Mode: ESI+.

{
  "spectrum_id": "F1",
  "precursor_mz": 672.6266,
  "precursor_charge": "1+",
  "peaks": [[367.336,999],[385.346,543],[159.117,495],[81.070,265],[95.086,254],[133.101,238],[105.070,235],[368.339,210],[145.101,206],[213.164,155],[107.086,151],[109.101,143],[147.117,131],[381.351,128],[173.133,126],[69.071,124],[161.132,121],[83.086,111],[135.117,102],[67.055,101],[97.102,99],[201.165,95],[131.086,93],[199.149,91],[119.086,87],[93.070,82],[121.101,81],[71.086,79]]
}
Ion formula probably C44H82NO3+. This ion alone may not settle the call. Estimated probability 0.62. Retention time: 12.7 min.

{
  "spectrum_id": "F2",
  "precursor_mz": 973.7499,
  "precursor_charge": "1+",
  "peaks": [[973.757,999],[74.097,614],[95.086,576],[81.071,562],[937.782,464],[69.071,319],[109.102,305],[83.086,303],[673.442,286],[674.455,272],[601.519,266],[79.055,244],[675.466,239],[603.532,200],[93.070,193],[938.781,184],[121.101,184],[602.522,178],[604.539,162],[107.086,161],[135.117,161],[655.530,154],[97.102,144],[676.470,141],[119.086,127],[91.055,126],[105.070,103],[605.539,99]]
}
Losses from the precursor: HCl to 937.782. Low-mass fragments fit 109.102 C8H13+, 95.086 C7H11+, 93.070 C7H9+, 83.086 C6H11+, 81.071 C6H9+, 79.055 C6H7+, 74.097 C4H12N+, 69.071 C5H9+. Retention time: 12.8 min.

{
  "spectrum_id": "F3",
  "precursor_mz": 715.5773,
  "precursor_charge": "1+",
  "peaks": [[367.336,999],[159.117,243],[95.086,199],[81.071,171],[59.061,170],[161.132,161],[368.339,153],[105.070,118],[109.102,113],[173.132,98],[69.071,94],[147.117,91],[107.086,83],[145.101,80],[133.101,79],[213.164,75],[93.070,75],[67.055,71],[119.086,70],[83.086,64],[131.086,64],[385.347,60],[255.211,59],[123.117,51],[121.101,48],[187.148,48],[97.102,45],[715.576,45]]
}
Low-mass fragments fit 161.132 C12H17+, 159.117 C12H15+, 109.102 C8H13+, 105.070 C8H9+, 95.086 C7H11+, 81.071 C6H9+, 69.071 C5H9+, 59.061 C2H7N2+. Retention time: 12.7 min.

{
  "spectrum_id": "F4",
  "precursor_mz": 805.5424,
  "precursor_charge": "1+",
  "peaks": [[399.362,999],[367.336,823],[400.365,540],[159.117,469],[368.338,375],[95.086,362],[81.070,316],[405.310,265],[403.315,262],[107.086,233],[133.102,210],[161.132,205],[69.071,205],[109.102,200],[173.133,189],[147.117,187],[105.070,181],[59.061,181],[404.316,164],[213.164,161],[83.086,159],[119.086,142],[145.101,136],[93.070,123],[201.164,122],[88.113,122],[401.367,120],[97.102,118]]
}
Low-mass fragments fit 159.117 C12H15+, 147.117 C11H15+, 133.102 C10H13+, 109.102 C8H13+, 107.086 C8H11+, 95.086 C7H11+, 81.070 C6H9+, 69.071 C5H9+. Retention time: 12.8 min.

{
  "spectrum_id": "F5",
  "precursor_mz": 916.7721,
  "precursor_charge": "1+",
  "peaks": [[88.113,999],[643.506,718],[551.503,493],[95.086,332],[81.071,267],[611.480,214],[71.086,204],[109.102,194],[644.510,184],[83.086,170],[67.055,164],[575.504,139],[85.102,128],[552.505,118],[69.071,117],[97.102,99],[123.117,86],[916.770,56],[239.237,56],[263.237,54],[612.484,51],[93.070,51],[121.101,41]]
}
Ion formula probably C60H102NO5+. This ion alone may not settle the call. Estimated probability 0.54. Retention time: 12.7 min.

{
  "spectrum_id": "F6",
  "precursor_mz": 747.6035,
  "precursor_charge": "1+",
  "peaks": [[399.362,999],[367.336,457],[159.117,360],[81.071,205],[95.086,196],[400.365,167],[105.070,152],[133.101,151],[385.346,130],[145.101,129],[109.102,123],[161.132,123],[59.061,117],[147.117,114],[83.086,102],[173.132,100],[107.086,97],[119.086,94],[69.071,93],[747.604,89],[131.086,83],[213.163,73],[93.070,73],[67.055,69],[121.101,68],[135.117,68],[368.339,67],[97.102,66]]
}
Low-mass fragments fit 159.117 C12H15+, 145.101 C11H13+, 133.101 C10H13+, 109.102 C8H13+, 105.070 C8H9+, 95.086 C7H11+, 81.071 C6H9+, 59.061 C2H7N2+. Candidate ion formulas, none certain: C41H84N2O7P+, score 0.11. Retention time: 12.7 min.

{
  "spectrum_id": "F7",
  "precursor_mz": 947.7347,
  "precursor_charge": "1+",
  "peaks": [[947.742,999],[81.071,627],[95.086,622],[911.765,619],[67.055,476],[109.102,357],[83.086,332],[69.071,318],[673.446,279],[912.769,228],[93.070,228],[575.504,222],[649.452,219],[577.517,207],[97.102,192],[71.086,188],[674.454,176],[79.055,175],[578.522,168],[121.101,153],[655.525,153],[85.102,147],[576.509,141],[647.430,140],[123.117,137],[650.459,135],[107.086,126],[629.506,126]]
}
Losses from the precursor: HCl to 911.765. Low-mass fragments fit 109.102 C8H13+, 97.102 C7H13+, 95.086 C7H11+, 93.070 C7H9+, 83.086 C6H11+, 81.071 C6H9+, 69.071 C5H9+, 67.055 C5H7+. Retention time: 12.7 min.

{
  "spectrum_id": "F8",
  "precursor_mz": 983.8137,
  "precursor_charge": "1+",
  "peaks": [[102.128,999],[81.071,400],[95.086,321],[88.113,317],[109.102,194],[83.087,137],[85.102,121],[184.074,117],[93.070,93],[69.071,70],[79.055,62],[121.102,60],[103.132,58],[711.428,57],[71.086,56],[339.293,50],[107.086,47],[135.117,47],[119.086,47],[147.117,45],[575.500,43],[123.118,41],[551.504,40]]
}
Low-mass fragments fit 109.102 C8H13+, 102.128 C6H16N+, 95.086 C7H11+, 93.070 C7H9+, 88.113 C5H14N+, 85.102 C6H13+, 83.087 C6H11+, 81.071 C6H9+. Retention time: 12.7 min.

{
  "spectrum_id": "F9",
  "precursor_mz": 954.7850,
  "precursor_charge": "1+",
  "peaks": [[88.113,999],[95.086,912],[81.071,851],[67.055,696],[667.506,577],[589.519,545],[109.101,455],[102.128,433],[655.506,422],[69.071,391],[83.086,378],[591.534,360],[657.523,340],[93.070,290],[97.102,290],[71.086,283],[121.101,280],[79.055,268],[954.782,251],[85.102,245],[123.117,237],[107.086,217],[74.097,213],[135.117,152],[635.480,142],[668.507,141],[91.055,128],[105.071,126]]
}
Ion formula probably C63H104NO5+. This ion alone may not settle the call. Estimated probability 0.68. Retention time: 12.7 min.

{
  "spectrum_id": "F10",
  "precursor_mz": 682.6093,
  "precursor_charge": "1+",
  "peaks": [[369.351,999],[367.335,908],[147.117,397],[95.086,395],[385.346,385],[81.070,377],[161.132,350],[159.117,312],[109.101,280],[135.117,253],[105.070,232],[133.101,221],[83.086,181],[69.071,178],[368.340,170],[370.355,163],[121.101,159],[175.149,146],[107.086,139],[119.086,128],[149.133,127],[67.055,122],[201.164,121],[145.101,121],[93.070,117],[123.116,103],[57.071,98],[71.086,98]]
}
Likely the lipid CE 18:2;O (C45H76O3, [M+NH4]+). Estimated probability 0.81. Retention time: 12.8 min.

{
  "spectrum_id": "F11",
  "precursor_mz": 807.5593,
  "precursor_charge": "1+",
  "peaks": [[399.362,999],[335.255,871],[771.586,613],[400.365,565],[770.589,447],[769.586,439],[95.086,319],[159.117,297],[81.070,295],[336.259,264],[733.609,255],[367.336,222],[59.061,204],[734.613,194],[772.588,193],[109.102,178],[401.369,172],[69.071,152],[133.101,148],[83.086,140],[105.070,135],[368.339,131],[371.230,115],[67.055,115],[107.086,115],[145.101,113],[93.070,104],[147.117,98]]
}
Losses from the precursor: HCl to 771.586. Low-mass fragments fit 133.101 C10H13+, 109.102 C8H13+, 105.070 C8H9+, 95.086 C7H11+, 83.086 C6H11+, 81.070 C6H9+, 69.071 C5H9+, 59.061 C2H7N2+. Retention time: 12.7 min.

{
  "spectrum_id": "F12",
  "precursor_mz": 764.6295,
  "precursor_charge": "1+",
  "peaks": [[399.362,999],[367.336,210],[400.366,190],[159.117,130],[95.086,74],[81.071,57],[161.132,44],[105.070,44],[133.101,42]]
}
Low-mass fragments fit 159.117 C12H15+, 95.086 C7H11+, 81.071 C6H9+. Retention time: 12.7 min.

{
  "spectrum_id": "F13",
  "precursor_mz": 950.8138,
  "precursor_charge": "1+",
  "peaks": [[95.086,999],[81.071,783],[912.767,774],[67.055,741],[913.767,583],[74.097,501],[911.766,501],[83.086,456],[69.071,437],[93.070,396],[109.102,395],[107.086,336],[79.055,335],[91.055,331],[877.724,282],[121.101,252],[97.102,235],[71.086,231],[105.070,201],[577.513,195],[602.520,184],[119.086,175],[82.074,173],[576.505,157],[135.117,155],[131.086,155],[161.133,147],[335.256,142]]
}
The ion is C61H108NO6+. Likely class: Glycerolipids. This scan alone may not settle the call. Estimated probability 0.98. Retention time: 12.7 min.

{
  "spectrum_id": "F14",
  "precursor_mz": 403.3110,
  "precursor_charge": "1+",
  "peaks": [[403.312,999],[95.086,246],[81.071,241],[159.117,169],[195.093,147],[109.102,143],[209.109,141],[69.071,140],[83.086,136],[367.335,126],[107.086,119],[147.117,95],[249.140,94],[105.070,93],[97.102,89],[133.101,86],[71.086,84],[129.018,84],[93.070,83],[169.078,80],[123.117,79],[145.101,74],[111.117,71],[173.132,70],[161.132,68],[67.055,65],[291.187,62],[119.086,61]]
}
Losses from the precursor: HCl to 367.335. Low-mass fragments fit 109.102 C8H13+, 107.086 C8H11+, 105.070 C8H9+, 97.102 C7H13+, 95.086 C7H11+, 83.086 C6H11+, 81.071 C6H9+, 69.071 C5H9+. Candidate ion formulas, none certain: C28H39N2+, score 0.32. Retention time: 12.7 min.

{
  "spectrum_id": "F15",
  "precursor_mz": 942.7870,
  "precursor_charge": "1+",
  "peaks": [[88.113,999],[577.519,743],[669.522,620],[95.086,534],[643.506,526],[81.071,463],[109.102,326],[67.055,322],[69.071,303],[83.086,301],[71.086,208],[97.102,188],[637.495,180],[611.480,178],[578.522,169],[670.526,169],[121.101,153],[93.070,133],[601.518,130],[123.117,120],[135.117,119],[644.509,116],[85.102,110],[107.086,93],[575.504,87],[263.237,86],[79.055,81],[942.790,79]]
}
Ion formula probably C57H109KNO6+. This ion alone may not settle the call. Estimated probability 0.81. Retention time: 12.7 min.

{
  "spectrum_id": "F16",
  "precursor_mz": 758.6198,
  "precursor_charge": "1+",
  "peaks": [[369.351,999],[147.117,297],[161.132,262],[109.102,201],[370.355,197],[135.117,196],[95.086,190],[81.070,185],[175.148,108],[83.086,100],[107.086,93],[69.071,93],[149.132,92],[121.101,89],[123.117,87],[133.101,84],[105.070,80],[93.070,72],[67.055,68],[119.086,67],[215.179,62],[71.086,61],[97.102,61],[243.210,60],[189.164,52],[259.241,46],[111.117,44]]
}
Low-mass fragments fit 147.117 C11H15+, 135.117 C10H15+, 109.102 C8H13+, 107.086 C8H11+, 95.086 C7H11+, 83.086 C6H11+, 81.070 C6H9+, 69.071 C5H9+. Retention time: 12.7 min.

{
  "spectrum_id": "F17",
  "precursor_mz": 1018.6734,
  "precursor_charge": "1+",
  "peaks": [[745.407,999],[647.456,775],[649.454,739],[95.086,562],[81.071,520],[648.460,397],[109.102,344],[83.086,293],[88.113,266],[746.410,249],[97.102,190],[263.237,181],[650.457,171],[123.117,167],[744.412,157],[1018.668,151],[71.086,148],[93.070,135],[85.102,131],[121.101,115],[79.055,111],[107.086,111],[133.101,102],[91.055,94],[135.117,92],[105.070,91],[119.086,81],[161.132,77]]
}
Low-mass fragments fit 123.117 C9H15+, 109.102 C8H13+, 97.102 C7H13+, 95.086 C7H11+, 88.113 C5H14N+, 83.086 C6H11+, 81.071 C6H9+, 71.086 C5H11+. Retention time: 12.7 min.

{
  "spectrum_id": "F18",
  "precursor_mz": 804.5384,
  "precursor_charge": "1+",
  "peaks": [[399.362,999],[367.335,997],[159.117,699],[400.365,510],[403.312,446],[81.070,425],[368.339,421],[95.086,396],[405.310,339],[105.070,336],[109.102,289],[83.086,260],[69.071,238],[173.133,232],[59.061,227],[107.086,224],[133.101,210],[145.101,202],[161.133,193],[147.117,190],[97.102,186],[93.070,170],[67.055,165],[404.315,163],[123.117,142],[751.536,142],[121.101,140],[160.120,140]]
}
Low-mass fragments fit 159.117 C12H15+, 109.102 C8H13+, 105.070 C8H9+, 95.086 C7H11+, 83.086 C6H11+, 81.070 C6H9+, 69.071 C5H9+, 59.061 C2H7N2+. Retention time: 12.8 min.

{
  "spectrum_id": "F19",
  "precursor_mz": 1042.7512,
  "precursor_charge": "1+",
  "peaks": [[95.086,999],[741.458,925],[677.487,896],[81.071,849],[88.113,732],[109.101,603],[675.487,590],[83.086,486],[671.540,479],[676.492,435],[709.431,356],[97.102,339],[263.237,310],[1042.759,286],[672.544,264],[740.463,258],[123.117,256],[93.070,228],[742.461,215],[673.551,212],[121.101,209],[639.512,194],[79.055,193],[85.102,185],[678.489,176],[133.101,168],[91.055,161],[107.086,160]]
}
Low-mass fragments fit 123.117 C9H15+, 109.101 C8H13+, 97.102 C7H13+, 95.086 C7H11+, 93.070 C7H9+, 88.113 C5H14N+, 83.086 C6H11+, 81.071 C6H9+. Retention time: 12.8 min.

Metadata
Organism or sample type: Homo sapiens
Run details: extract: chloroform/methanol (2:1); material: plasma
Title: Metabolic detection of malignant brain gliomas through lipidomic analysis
